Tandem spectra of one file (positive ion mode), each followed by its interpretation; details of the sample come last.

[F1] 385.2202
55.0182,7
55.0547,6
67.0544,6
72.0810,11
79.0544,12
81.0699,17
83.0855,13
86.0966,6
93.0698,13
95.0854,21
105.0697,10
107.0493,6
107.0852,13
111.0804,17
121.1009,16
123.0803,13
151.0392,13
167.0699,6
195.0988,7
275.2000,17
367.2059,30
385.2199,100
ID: By mass alone: 123.0803 C8H11O+, 121.1009 C9H13+, 111.0804 C7H11O+, 107.0852 C8H11+, 107.0493 C7H7O+, 105.0697 C8H9+, 95.0854 C7H11+, 93.0698 C7H9+, 86.0966 C5H12N+, 83.0855 C6H11+, 81.0699 C6H9+, 79.0544 C6H7+, 72.0810 C4H10N+, 67.0544 C5H7+, 55.0547 C4H7+, 55.0182 C3H3O+. Commonly read as 86.0966 (leucine or isoleucine immonium), though other structures fit. Formula: undetermined. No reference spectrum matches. tR 248 s.

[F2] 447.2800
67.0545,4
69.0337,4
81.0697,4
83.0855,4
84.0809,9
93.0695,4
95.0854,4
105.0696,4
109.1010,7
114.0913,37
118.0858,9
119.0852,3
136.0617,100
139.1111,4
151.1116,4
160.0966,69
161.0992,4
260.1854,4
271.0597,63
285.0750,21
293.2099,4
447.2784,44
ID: By mass alone: 160.0966 C7H14NO3+, 136.0617 C5H6N5+, 118.0858 C5H12NO2+, 114.0913 C6H12NO+, 109.1010 C8H13+, 84.0809 C5H10N+. Commonly read as 136.0617 (protonated adenine), though other structures fit. Formula: undetermined. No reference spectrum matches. tR 245 s.

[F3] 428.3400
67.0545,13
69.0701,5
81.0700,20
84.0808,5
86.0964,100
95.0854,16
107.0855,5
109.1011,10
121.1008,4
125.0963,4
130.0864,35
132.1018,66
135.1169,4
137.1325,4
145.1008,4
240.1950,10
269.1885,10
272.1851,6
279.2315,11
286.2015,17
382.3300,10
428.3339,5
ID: By mass alone: 132.1018 C6H14NO2+, 130.0864 C6H12NO2+, 109.1011 C8H13+, 107.0855 C8H11+, 95.0854 C7H11+, 86.0964 C5H12N+, 84.0808 C5H10N+, 81.0700 C6H9+, 67.0545 C5H7+. Commonly read as 86.0964 (leucine or isoleucine immonium), though other structures fit. Formula: undetermined. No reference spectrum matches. tR 311 s.

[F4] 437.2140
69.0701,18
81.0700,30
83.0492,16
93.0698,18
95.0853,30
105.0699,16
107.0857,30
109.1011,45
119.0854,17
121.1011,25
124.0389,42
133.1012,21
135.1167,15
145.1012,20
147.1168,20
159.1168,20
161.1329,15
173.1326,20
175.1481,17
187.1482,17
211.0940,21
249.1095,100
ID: By mass alone: 173.1326 C13H17+, 161.1329 C12H17+, 159.1168 C12H15+, 147.1168 C11H15+, 145.1012 C11H13+, 135.1167 C10H15+, 133.1012 C10H13+, 124.0389 C6H6NO2+, 121.1011 C9H13+, 119.0854 C9H11+, 109.1011 C8H13+, 107.0857 C8H11+, 105.0699 C8H9+, 95.0853 C7H11+, 93.0698 C7H9+, 83.0492 C5H7O+, 81.0700 C6H9+, 69.0701 C5H9+. Formula: undetermined. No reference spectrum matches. tR 303 s.

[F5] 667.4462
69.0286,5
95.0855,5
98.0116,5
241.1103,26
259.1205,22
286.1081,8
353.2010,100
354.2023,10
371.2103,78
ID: By mass alone: 95.0855 C7H11+. Tentative formulas, best first: C43H59N2O4+ (87% of fragment height). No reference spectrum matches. tR 335 s.

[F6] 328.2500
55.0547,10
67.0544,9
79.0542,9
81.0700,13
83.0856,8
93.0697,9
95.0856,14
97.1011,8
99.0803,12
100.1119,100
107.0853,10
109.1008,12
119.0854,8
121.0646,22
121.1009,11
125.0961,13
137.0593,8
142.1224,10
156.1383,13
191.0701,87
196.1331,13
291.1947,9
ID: By mass alone: 156.1383 C9H18NO+, 142.1224 C8H16NO+, 125.0961 C8H13O+, 121.1009 C9H13+, 121.0646 C8H9O+, 119.0854 C9H11+, 109.1008 C8H13+, 107.0853 C8H11+, 100.1119 C6H14N+, 99.0803 C6H11O+, 97.1011 C7H13+, 95.0856 C7H11+, 93.0697 C7H9+, 83.0856 C6H11+, 81.0700 C6H9+, 79.0542 C6H7+, 67.0544 C5H7+, 55.0547 C4H7+. Formula: undetermined. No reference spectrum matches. tR 245 s.

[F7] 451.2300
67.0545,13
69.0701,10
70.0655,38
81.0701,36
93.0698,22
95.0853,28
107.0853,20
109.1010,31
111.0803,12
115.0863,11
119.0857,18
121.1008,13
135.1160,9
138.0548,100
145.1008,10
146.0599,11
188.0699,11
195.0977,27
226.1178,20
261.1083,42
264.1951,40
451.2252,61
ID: By mass alone: 145.1008 C11H13+, 138.0548 C7H8NO2+, 121.1008 C9H13+, 119.0857 C9H11+, 115.0863 C5H11N2O+, 111.0803 C7H11O+, 109.1010 C8H13+, 107.0853 C8H11+, 95.0853 C7H11+, 93.0698 C7H9+, 81.0701 C6H9+, 70.0655 C4H8N+, 69.0701 C5H9+, 67.0545 C5H7+. Commonly read as 70.0655 (proline immonium), though other structures fit. Tentative formulas, best first: C20H31N6O6+ (100% of fragment height). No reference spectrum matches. tR 262 s.

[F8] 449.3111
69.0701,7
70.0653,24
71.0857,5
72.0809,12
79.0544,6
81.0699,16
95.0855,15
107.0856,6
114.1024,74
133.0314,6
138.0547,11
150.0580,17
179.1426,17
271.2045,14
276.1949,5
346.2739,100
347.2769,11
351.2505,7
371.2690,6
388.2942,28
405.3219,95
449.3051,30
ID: Mass differences fit CO2 to 405.3219. Tentative formulas, best first: C24H41N4O4+ (92% of fragment height). If right, neutral C24H40N4O4, [M+H]+. Assuming C24H41N4O4+: assigned ions: 405.3219 C23H41N4O2+, 388.2942 C23H38N3O2+, 371.2690 C23H35N2O2+, 346.2739 C22H36NO2+, 276.1949 C17H26NO2+, 271.2045 C19H27O+, 179.1426 C12H19O+, 138.0547 C7H8NO2+, 114.1024 C5H12N3+, 107.0856 C8H11+, 95.0855 C7H11+, 81.0699 C6H9+, 79.0544 C6H7+, 72.0809 C4H10N+, 71.0857 C5H11+, 70.0653 C4H8N+, 69.0701 C5H9+. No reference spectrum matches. tR 317 s.

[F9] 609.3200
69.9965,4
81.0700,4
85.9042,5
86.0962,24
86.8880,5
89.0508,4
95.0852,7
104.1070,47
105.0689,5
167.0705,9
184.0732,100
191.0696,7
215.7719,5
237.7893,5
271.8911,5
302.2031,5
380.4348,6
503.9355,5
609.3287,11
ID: By mass alone: 167.0705 C9H11O3+, 104.1070 C5H14NO+, 95.0852 C7H11+, 86.0962 C5H12N+. Commonly read as 104.1070 (choline), though other structures fit. Formula: undetermined. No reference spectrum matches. tR 299 s.

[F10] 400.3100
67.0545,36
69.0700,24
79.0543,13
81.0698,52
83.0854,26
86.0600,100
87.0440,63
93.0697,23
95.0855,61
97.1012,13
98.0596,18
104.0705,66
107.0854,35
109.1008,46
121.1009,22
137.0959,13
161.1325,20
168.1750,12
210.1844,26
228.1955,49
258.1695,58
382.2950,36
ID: By mass alone: 168.1750 C11H22N+, 161.1325 C12H17+, 137.0959 C9H13O+, 121.1009 C9H13+, 109.1008 C8H13+, 107.0854 C8H11+, 104.0705 C4H10NO2+, 98.0596 C5H8NO+, 97.1012 C7H13+, 95.0855 C7H11+, 93.0697 C7H9+, 87.0440 C4H7O2+, 86.0600 C4H8NO+, 83.0854 C6H11+, 81.0698 C6H9+, 79.0543 C6H7+, 69.0700 C5H9+, 67.0545 C5H7+. Formula: undetermined. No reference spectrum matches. tR 283 s.

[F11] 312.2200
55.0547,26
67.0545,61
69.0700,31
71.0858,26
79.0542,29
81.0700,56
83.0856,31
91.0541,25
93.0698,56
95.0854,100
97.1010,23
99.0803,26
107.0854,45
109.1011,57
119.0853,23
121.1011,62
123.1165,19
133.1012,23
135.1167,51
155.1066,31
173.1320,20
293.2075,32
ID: By mass alone: 135.1167 C10H15+, 133.1012 C10H13+, 123.1165 C9H15+, 121.1011 C9H13+, 119.0853 C9H11+, 109.1011 C8H13+, 107.0854 C8H11+, 99.0803 C6H11O+, 97.1010 C7H13+, 95.0854 C7H11+, 93.0698 C7H9+, 91.0541 C7H7+, 83.0856 C6H11+, 81.0700 C6H9+, 79.0542 C6H7+, 71.0858 C5H11+, 69.0700 C5H9+, 67.0545 C5H7+, 55.0547 C4H7+. Commonly read as 91.0541 (benzyl or tropylium), though other structures fit. Formula: undetermined. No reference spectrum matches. tR 334 s.

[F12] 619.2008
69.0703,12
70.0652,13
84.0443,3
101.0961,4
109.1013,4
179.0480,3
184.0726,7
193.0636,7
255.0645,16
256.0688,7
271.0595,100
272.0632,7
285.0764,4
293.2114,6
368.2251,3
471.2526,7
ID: By mass alone: 70.0652 C4H8N+, 69.0703 C5H9+. Formula: undetermined. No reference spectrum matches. tR 268 s.

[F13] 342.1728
61.0110,10 <C2H5S+>
67.0544,6 <C5H7+>
71.0857,6 <C5H11+>
81.0699,7 <C6H9+>
83.0856,5 <C6H11+>
87.0262,5 <C4H7S+>
93.0699,8 <C7H9+>
95.0855,10 <C7H11+>
97.1010,5 <C7H13+>
107.0853,9 <C8H11+>
109.1011,8 <C8H13+>
120.0808,15 <C8H10N+>
125.0959,7 <C8H13O+>
133.0316,24 <C5H9O2S+>
155.1061,5 <C9H15O2+>
164.0702,6 <C9H10NO2+>
230.1539,6 <C15H20NO+>
248.1640,100 <C15H22NO2+ (C2H6O2S lost)>
249.1670,6
293.2079,3
342.1732,51 <C17H28NO4S+ precursor>
ID: Tentative composition C17H28NO4S+. tR 312 s.

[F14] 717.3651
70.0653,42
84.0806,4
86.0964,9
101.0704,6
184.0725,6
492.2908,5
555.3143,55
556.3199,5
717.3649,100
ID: Mass differences fit C6H10O5 to 555.3143. By mass alone: 101.0704 C4H9N2O+, 86.0964 C5H12N+, 84.0806 C5H10N+, 70.0653 C4H8N+. Commonly read as 70.0653 (proline immonium), though other structures fit. Tentative formulas, best first: C30H57N2O17+ (100% of fragment height). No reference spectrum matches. tR 287 s.

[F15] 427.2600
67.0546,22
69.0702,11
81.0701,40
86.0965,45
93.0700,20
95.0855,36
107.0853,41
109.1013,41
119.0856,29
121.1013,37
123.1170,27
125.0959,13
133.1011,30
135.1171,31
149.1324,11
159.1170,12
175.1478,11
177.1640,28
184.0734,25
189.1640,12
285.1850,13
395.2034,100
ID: By mass alone: 159.1170 C12H15+, 149.1324 C11H17+, 135.1171 C10H15+, 133.1011 C10H13+, 125.0959 C8H13O+, 123.1170 C9H15+, 121.1013 C9H13+, 119.0856 C9H11+, 109.1013 C8H13+, 107.0853 C8H11+, 95.0855 C7H11+, 93.0700 C7H9+, 86.0965 C5H12N+, 81.0701 C6H9+, 69.0702 C5H9+, 67.0546 C5H7+. Formula: undetermined. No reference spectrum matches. tR 278 s.

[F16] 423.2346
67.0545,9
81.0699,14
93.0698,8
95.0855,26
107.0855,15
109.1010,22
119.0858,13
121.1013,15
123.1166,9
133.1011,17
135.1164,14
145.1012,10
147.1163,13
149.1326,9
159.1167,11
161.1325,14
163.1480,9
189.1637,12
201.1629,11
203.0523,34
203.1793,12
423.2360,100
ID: By mass alone: 163.1480 C12H19+, 161.1325 C12H17+, 159.1167 C12H15+, 149.1326 C11H17+, 147.1163 C11H15+, 145.1012 C11H13+, 135.1164 C10H15+, 133.1011 C10H13+, 123.1166 C9H15+, 121.1013 C9H13+, 119.0858 C9H11+, 109.1010 C8H13+, 107.0855 C8H11+, 95.0855 C7H11+, 93.0698 C7H9+, 81.0699 C6H9+, 67.0545 C5H7+. Formula: undetermined. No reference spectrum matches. tR 272 s.

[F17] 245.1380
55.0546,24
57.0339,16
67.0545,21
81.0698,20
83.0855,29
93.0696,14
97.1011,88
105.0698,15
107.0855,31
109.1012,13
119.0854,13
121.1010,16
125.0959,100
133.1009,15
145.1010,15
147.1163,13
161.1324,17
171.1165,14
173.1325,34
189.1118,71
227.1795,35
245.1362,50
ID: Mass differences fit C6H10O5 to 83.0855. By mass alone: 125.0959 C8H13O+, 121.1010 C9H13+, 109.1012 C8H13+, 107.0855 C8H11+, 97.1011 C7H13+, 93.0696 C7H9+, 83.0855 C6H11+, 81.0698 C6H9+, 67.0545 C5H7+, 57.0339 C3H5O+, 55.0546 C4H7+. Formula: undetermined. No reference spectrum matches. tR 274 s.

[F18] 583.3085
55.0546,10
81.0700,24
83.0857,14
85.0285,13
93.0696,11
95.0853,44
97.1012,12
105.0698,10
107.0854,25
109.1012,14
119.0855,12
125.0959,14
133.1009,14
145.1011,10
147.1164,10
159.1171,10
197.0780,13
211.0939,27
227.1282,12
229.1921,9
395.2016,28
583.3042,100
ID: By mass alone: 159.1171 C12H15+, 147.1164 C11H15+, 145.1011 C11H13+, 133.1009 C10H13+, 125.0959 C8H13O+, 119.0855 C9H11+, 109.1012 C8H13+, 107.0854 C8H11+, 105.0698 C8H9+, 97.1012 C7H13+, 95.0853 C7H11+, 93.0696 C7H9+, 85.0285 C4H5O2+, 83.0857 C6H11+, 81.0700 C6H9+, 55.0546 C4H7+. Formula: undetermined. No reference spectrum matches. tR 318 s.

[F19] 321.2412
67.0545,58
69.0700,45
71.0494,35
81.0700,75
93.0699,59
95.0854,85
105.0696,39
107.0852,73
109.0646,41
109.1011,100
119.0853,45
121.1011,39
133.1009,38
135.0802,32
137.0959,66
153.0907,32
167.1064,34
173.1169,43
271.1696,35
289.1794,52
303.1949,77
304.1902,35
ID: By mass alone: 173.1169 C9H17O3+, 137.0959 C9H13O+, 135.0802 C9H11O+, 133.1009 C10H13+, 121.1011 C9H13+, 119.0853 C9H11+, 109.1011 C8H13+, 109.0646 C7H9O+, 107.0852 C8H11+, 105.0696 C8H9+, 95.0854 C7H11+, 93.0699 C7H9+, 81.0700 C6H9+, 71.0494 C4H7O+, 69.0700 C5H9+, 67.0545 C5H7+. Formula: undetermined. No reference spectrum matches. tR 282 s.

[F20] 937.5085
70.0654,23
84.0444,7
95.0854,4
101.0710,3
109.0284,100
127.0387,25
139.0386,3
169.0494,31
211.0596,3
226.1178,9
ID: By mass alone: 169.0494 C8H9O4+, 127.0387 C6H7O3+, 109.0284 C6H5O2+, 84.0444 C4H6NO+, 70.0654 C4H8N+. Commonly read as 70.0654 (proline immonium), though other structures fit. Formula: undetermined. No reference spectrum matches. tR 288 s.

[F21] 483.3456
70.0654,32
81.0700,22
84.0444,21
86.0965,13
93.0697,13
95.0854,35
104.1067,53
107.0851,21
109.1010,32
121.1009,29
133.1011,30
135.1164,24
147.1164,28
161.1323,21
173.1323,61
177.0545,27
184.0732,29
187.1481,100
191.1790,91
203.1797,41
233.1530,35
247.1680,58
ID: By mass alone: 173.1323 C13H17+, 161.1323 C12H17+, 147.1164 C11H15+, 135.1164 C10H15+, 133.1011 C10H13+, 121.1009 C9H13+, 109.1010 C8H13+, 107.0851 C8H11+, 104.1067 C5H14NO+, 95.0854 C7H11+, 93.0697 C7H9+, 86.0965 C5H12N+, 84.0444 C4H6NO+, 81.0700 C6H9+, 70.0654 C4H8N+. Commonly read as 104.1067 (choline), 84.0444 (glutamate or glutamine fragment), 70.0654 (proline immonium), though other structures fit. Formula: undetermined. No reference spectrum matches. tR 259 s.

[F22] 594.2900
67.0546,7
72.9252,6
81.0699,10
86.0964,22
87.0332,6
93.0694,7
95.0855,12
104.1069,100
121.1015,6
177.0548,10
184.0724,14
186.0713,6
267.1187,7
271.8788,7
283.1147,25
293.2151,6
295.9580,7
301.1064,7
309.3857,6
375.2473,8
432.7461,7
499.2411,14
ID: By mass alone: 121.1015 C9H13+, 104.1069 C5H14NO+, 95.0855 C7H11+, 93.0694 C7H9+, 86.0964 C5H12N+, 81.0699 C6H9+, 67.0546 C5H7+. Commonly read as 104.1069 (choline), though other structures fit. Formula: undetermined. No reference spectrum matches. tR 315 s.

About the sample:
Source given for the study: C57BL/6N
Acquired on: Q Exactive
Preparation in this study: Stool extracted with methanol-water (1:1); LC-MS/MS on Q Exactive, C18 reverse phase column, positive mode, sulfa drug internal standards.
Material: control food
Extract: methanol-water (1:1)
Time: necropsy
Method: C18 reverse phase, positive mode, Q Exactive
Latitude and longitude as deposited: 42.06 N, 87.67 W
Data set: ONR Primary - Stool
